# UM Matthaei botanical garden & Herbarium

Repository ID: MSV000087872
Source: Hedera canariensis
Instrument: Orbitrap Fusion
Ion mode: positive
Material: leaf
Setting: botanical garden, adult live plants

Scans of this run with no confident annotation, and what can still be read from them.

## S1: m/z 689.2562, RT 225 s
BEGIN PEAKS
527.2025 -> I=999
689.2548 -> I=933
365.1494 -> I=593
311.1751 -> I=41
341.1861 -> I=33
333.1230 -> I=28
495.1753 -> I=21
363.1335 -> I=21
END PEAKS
Precursor loses C6H10O5 to 527.2025, C12H20O10 to 365.1494. Formula candidates: C33H41N2O14+ (100% of fragment height).

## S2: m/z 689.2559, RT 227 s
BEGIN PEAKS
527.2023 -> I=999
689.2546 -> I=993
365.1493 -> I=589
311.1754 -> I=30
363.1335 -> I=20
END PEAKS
Precursor loses C6H10O5 to 527.2023, C12H20O10 to 365.1493.

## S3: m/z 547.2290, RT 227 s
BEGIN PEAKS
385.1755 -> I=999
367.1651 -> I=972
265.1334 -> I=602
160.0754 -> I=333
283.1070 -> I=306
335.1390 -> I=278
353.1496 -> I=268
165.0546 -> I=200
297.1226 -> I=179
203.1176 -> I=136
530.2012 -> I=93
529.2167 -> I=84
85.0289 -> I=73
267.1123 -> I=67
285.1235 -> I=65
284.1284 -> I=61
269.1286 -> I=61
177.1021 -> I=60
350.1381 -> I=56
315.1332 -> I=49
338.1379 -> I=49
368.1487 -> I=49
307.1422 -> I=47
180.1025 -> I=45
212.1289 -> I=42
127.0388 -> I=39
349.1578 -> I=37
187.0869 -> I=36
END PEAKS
Precursor loses C6H10O5 to 385.1755, C6H12O6 to 367.1651. Low-mass fragments fit 160.0754 C10H10NO+, 85.0289 C4H5O2+.

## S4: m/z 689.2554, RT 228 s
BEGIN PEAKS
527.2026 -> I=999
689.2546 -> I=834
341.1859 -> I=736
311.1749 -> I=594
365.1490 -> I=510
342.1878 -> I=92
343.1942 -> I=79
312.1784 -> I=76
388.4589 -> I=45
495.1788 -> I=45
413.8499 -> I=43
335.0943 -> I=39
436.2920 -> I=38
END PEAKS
Ion formula probably C36H42NaO12+. Another ion of the same compound would help confirm this.

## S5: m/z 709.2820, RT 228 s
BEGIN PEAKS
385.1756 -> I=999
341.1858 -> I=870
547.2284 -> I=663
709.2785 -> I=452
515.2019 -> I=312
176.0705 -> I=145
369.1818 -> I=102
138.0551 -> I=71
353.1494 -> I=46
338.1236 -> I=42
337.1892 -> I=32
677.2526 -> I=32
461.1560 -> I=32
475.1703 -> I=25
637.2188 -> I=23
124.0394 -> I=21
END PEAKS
Ion formula probably C33H45N2O15+.
Fragment ions: 709.2785: precursor; 547.2284: C27H35N2O10+; 515.2019: C26H31N2O9+; 385.1756: C21H25N2O5+; 369.1818: C21H25N2O4+; 353.1494: C20H21N2O4+; 341.1858: C20H25N2O3+; 338.1236: C16H20NO7+; 176.0705: C10H10NO2+; 138.0551: C7H8NO2+

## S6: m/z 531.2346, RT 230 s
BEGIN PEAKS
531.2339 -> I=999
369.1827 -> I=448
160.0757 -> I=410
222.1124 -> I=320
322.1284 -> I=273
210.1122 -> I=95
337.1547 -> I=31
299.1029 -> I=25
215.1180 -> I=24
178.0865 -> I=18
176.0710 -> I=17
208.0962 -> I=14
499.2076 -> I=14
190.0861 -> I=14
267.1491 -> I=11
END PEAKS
Ion C27H35N2O9+, likely [M+H]+ of C27H34N2O9; structure open.
Candidates for C27H34N2O9 [M+H]+, with the chance of each: COC(=O)C1=COC(C)C2CN3CCc4c([nH]c5cccc(OC6OC(CO)C(O)C(O)C6O)c45)C3CC12 0.07; Glabratine, C=CC(CO)C1CC2c3[nH]c4cccc(OC5OC(CO)C(O)C(O)C5O)c4c3CCN2C=C1C(=O)OC 0.05; COC(=O)C1=COC(C)C2CN3CCc4c([nH]c5ccc(OC6OC(CO)C(O)C(O)C6O)cc45)C3CC12 (in silico) 0.03; not listed 0.85
Fragment ions: 531.2339: precursor; 337.1547: C20H21N2O3+; 322.1284: C16H20NO6+; 299.1029: C16H15N2O4+; 222.1124: C12H16NO3+; 215.1180: C13H15N2O+; 210.1122: C11H16NO3+; 160.0757: C10H10NO+

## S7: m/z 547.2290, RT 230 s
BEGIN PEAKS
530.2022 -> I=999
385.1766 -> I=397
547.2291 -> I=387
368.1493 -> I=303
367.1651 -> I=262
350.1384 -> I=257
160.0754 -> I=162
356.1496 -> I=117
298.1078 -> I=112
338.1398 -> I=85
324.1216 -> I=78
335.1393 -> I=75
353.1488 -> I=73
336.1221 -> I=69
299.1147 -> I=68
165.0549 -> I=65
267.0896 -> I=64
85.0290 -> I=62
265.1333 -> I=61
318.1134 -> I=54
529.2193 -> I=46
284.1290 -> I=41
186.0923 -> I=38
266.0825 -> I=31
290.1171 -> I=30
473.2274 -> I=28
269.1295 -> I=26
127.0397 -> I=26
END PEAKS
[M+H]+ of C27H34N2O10; a weak lead is C=CC1C(OC2OC(CO)C(O)C(O)C2O)OC=C(C(=O)OC)C1CC1NCCc2c1[nH]c1ccc(O)cc21 or something close to it.
Candidates for C27H34N2O10 [M+H]+, with the chance of each: C=CC1C(OC2OC(CO)C(O)C(O)C2O)OC=C(C(=O)OC)C1CC1NCCc2c1[nH]c1ccc(O)cc21 0.20; C=CC1C(OC2OC(CO)C(O)C(O)C2O)OC=C(C(=O)OC)C1CC1NCCc2c1[nH]c1c(O)cccc21 (in silico) 0.03; not listed 0.77
Fragment ions: 547.2291: precursor; 530.2022: C27H32NO10+ (NH3 lost); 529.2193: C27H33N2O9+ (H2O lost); 385.1766: C21H25N2O5+; 368.1493: C21H22NO5+; 367.1651: C21H23N2O4+; 356.1496: C20H22NO5+; 350.1384: C21H20NO4+; 338.1398: C20H20NO4+; 335.1393: C20H19N2O3+; 298.1078: C17H16NO4+; 284.1290: C17H18NO3+; 265.1333: C17H17N2O+; 165.0549: C9H9O3+; 160.0754: C10H10NO+; 85.0290: C4H5O2+

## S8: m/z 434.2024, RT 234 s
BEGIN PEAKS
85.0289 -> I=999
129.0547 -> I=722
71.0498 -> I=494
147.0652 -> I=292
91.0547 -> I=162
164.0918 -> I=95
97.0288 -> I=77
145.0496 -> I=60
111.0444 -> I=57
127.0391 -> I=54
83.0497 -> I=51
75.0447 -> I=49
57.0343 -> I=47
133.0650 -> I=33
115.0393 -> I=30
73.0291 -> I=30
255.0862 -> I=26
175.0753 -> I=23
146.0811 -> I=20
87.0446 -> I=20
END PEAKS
[M+NH4]+ of C19H28O10; a weak lead is CC1OC(OC2C(OCc3ccccc3)OC(CO)C(O)C2O)C(O)C(O)C1O or something close to it.
Candidates for C19H28O10 [M+NH4]+, with the chance of each: hydrangeifolin I, CC1OC(OCC2OC(OCc3ccccc3)C(O)C(O)C2O)C(O)C(O)C1O 0.15; CC1OC(OC2C(OCc3ccccc3)OC(CO)C(O)C2O)C(O)C(O)C1O 0.12; not listed 0.73
Fragment ions: 164.0918: C6H14NO4+; 147.0652: C6H11O4+; 145.0496: C6H9O4+; 129.0547: C6H9O3+; 127.0391: C6H7O3+; 111.0444: C6H7O2+; 97.0288: C5H5O2+; 91.0547: C7H7+; 85.0289: C4H5O2+; 83.0497: C5H7O+; 75.0447: C3H7O2+; 71.0498: C4H7O+; 57.0343: C3H5O+

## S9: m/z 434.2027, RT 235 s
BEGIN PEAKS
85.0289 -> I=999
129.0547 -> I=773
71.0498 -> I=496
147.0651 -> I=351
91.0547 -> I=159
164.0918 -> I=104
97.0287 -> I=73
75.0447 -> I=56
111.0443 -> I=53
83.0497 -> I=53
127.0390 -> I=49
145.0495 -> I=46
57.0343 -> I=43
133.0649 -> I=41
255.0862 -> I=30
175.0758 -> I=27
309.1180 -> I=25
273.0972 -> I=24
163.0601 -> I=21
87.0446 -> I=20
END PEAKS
[M+NH4]+ of C19H28O10; a weak lead is CC1OC(OC2C(OCc3ccccc3)OC(CO)C(O)C2O)C(O)C(O)C1O or something close to it. Likely class: Organooxygen compounds.
Candidates for C19H28O10 [M+NH4]+, with the chance of each: hydrangeifolin I, CC1OC(OCC2OC(OCc3ccccc3)C(O)C(O)C2O)C(O)C(O)C1O 0.15; CC1OC(OC2C(OCc3ccccc3)OC(CO)C(O)C2O)C(O)C(O)C1O 0.12; not listed 0.73
Fragment ions: 164.0918: C6H14NO4+; 147.0651: C6H11O4+; 145.0495: C6H9O4+; 133.0649: C9H9O+; 129.0547: C6H9O3+; 127.0390: C6H7O3+; 111.0443: C6H7O2+; 97.0287: C5H5O2+; 91.0547: C7H7+; 85.0289: C4H5O2+; 83.0497: C5H7O+; 75.0447: C3H7O2+; 71.0498: C4H7O+; 57.0343: C3H5O+

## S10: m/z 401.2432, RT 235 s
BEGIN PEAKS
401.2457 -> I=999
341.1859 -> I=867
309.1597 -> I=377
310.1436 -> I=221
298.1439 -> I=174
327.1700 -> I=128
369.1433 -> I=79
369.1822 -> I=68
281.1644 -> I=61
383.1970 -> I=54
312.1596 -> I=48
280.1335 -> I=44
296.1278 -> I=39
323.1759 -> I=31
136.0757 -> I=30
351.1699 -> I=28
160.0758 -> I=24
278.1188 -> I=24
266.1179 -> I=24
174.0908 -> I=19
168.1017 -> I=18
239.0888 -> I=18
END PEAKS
Formula candidates: C23H33N2O4+ (49% of fragment height).

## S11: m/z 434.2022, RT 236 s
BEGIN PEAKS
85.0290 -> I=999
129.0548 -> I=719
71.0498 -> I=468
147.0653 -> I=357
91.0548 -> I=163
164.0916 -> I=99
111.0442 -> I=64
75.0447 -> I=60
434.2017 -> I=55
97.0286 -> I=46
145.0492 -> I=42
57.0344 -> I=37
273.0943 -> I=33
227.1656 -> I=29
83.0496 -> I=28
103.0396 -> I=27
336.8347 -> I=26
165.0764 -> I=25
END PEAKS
[M+NH4]+ of C19H28O10; a weak lead is CC1OC(OC2C(OCc3ccccc3)OC(CO)C(O)C2O)C(O)C(O)C1O or something close to it. Likely class: Organooxygen compounds.
Candidates for C19H28O10 [M+NH4]+, with the chance of each: hydrangeifolin I, CC1OC(OCC2OC(OCc3ccccc3)C(O)C(O)C2O)C(O)C(O)C1O 0.15; CC1OC(OC2C(OCc3ccccc3)OC(CO)C(O)C2O)C(O)C(O)C1O 0.12; not listed 0.73
Fragment ions: 434.2017: precursor; 164.0916: C6H14NO4+; 147.0653: C6H11O4+; 145.0492: C6H9O4+; 129.0548: C6H9O3+; 111.0442: C6H7O2+; 97.0286: C5H5O2+; 91.0548: C7H7+; 85.0290: C4H5O2+; 75.0447: C3H7O2+; 71.0498: C4H7O+

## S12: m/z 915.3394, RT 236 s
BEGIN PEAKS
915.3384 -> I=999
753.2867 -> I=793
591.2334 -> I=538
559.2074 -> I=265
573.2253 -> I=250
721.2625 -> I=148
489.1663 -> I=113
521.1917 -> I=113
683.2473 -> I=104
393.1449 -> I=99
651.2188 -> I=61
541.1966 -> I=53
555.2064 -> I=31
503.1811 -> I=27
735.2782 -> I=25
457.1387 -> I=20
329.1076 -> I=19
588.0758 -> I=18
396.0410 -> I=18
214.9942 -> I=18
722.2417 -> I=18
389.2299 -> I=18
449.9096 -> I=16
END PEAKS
Precursor loses C6H10O5 to 753.2867, C12H20O10 to 591.2334.

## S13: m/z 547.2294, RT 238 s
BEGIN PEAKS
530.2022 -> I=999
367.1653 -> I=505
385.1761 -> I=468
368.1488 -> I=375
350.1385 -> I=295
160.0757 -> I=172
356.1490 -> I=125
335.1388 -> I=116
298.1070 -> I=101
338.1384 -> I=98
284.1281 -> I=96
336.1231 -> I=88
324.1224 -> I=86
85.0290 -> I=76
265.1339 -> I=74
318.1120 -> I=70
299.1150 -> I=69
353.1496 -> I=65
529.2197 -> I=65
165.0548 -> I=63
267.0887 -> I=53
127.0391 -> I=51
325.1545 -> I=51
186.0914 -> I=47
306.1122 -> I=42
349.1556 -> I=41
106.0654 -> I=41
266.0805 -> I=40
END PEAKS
[M+H]+ of C27H34N2O10; a weak lead is C=CC1C(OC2OC(CO)C(O)C(O)C2O)OC=C(C(=O)OC)C1CC1NCCc2c1[nH]c1ccc(O)cc21 or something close to it.
Candidates for C27H34N2O10 [M+H]+, with the chance of each: C=CC1C(OC2OC(CO)C(O)C(O)C2O)OC=C(C(=O)OC)C1CC1NCCc2c1[nH]c1ccc(O)cc21 0.20; C=CC1C(OC2OC(CO)C(O)C(O)C2O)OC=C(C(=O)OC)C1CC1NCCc2c1[nH]c1c(O)cccc21 (in silico) 0.03; not listed 0.77
Fragment ions: 530.2022: C27H32NO10+ (NH3 lost); 529.2197: C27H33N2O9+ (H2O lost); 385.1761: C21H25N2O5+; 368.1488: C21H22NO5+; 367.1653: C21H23N2O4+; 356.1490: C20H22NO5+; 353.1496: C20H21N2O4+; 350.1385: C21H20NO4+; 349.1556: C21H21N2O3+; 338.1384: C20H20NO4+; 336.1231: C20H18NO4+; 335.1388: C20H19N2O3+; 325.1545: C19H21N2O3+; 324.1224: C19H18NO4+; 306.1122: C19H16NO3+; 298.1070: C17H16NO4+; 284.1281: C17H18NO3+; 266.0805: C16H12NO3+; 265.1339: C17H17N2O+; 186.0914: C12H12NO+; 165.0548: C9H9O3+; 160.0757: C10H10NO+; 127.0391: C6H7O3+; 106.0654: C7H8N+; 85.0290: C4H5O2+

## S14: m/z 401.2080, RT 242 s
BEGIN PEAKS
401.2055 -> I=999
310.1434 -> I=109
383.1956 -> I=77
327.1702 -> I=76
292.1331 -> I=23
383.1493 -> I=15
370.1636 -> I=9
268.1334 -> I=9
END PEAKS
Ion C22H29N2O5+, likely [M+H]+ of C22H28N2O5; structure open.
Fragment ions: 401.2055: precursor; 327.1702: C19H23N2O3+ (C3H6O2 lost); 310.1434: C19H20NO3+ (C3H9NO2 lost); 292.1331: C19H18NO2+; 268.1334: C17H18NO2+

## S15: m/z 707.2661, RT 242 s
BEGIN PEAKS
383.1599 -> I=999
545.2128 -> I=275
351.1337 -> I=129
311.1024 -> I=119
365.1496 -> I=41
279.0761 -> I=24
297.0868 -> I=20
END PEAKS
Ion formula probably C33H43N2O15+.
Fragment ions: 545.2128: C27H33N2O10+; 383.1599: C21H23N2O5+; 365.1496: C21H21N2O4+; 351.1337: C20H19N2O4+; 311.1024: C17H15N2O4+

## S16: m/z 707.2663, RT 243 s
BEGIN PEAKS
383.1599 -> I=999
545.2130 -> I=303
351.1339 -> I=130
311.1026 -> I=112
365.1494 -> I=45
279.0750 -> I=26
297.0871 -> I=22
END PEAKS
Ion formula probably C33H43N2O15+.
Fragment ions: 545.2130: C27H33N2O10+; 383.1599: C21H23N2O5+; 365.1494: C21H21N2O4+; 351.1339: C20H19N2O4+; 311.1026: C17H15N2O4+

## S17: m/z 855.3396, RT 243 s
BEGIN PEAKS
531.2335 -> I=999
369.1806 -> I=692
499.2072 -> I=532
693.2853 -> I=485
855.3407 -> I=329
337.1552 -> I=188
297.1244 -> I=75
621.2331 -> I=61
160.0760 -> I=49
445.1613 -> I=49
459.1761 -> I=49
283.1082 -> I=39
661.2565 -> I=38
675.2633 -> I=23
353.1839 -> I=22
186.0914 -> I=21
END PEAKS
Precursor loses C6H10O5 to 693.2853, C12H20O10 to 531.2335.

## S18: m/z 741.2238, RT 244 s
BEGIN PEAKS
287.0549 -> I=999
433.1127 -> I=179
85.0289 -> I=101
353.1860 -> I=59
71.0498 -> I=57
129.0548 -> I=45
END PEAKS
[M+H]+ of C33H40O19; a weak lead is CC1OC(Oc2c(-c3ccc(O)cc3)oc3cc(OC4OC(CO)C(O)C(O)C4OC4OC(C)C(O)C(O)C4O)cc(O)c3c2=O)C(O)C(O)C1O or something close to it. Likely class: Flavonoids.
Candidates for C33H40O19 [M+H]+, with the chance of each: Kaempferol-3-Glucoside-2''-Rhamnoside-7-Rhamnoside, CC1OC(Oc2cc(O)c3c(=O)c(OC4OC(CO)C(O)C(O)C4OC4OC(C)C(O)C(O)C4O)c(-c4ccc(O)cc4)oc3c2)C(O)C(O)C1O 0.16; CC1OC(Oc2cc(O)c3c(=O)c(OC4OC(C)C(O)C(O)C4OC4OC(CO)C(O)C(O)C4O)c(-c4ccc(O)cc4)oc3c2)C(O)C(O)C1O 0.10; CC1OC(Oc2c(-c3ccc(O)cc3)oc3cc(OC4OC(CO)C(O)C(O)C4OC4OC(C)C(O)C(O)C4O)cc(O)c3c2=O)C(O)C(O)C1O 0.09; CC1OC(Oc2cc(O)c3c(=O)c(OC4OC(C)C(OC5OC(CO)C(O)C(O)C5O)C(O)C4O)c(-c4ccc(O)cc4)oc3c2)C(O)C(O)C1O 0.08; not listed 0.57
Fragment ions: 433.1127: C21H21O10+; 287.0549: C15H11O6+; 129.0548: C6H9O3+; 85.0289: C4H5O2+; 71.0498: C4H7O+

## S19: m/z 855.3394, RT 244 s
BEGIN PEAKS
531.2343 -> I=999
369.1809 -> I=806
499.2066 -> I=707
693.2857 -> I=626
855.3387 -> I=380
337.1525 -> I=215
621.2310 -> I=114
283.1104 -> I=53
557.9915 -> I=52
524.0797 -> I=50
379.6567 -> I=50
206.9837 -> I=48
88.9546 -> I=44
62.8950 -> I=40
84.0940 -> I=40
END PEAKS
Precursor loses C6H10O5 to 693.2857, C12H20O10 to 531.2343.
